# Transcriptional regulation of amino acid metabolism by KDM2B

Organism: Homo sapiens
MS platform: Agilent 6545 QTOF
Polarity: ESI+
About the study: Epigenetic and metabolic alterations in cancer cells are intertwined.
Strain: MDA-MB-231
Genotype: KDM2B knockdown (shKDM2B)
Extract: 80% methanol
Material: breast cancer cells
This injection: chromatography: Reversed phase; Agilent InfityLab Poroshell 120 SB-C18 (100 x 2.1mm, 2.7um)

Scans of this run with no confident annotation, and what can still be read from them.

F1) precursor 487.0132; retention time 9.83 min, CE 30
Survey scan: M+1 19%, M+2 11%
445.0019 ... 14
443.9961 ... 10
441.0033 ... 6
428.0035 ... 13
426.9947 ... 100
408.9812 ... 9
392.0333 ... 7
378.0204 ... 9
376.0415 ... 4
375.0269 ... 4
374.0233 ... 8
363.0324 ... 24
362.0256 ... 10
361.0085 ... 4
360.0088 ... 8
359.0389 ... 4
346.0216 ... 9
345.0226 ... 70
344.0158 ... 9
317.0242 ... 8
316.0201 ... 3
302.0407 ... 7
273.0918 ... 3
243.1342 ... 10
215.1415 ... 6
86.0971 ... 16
Mass differences fit C2H4O2 to 426.9947. Small ions: 86.0971 C5H12N+.

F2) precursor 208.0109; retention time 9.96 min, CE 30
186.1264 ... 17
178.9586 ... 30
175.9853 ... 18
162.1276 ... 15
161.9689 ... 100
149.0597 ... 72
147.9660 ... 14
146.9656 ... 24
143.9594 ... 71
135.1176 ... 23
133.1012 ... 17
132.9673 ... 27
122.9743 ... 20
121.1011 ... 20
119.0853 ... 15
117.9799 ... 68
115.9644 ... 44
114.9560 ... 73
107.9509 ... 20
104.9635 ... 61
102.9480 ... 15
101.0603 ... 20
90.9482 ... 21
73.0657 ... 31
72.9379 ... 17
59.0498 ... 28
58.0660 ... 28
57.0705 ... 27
Reads as nickel adduct ion (NiC6H11N2ONa+). Confidence 0.50.

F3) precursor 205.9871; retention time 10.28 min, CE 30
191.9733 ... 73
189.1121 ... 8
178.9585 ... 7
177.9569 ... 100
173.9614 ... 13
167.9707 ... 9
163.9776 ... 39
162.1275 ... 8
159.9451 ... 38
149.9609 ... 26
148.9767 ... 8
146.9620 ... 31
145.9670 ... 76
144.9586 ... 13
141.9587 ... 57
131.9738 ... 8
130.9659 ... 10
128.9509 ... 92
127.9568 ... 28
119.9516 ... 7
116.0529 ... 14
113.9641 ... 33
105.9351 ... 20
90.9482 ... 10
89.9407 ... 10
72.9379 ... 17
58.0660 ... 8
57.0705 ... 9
Reads as inorganic or metal-containing ion. Confidence 0.80.
